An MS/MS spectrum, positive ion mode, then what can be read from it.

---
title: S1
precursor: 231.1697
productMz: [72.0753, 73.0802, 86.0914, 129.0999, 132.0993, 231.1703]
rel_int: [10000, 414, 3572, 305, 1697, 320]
Tentative composition C11H23N2O3+. This scan alone may not settle the call. Much of the strong signal is not assigned to this ion. Observed at 1.7 min.

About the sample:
Source: Homo sapiens
Mass spectrometer: maXis
Material: sputum
Extract: ethyl acetate and methanol
Method: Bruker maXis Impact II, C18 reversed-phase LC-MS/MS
Clinical group: cystic fibrosis
Study: Longitudinal CF Sputum Samples
Repository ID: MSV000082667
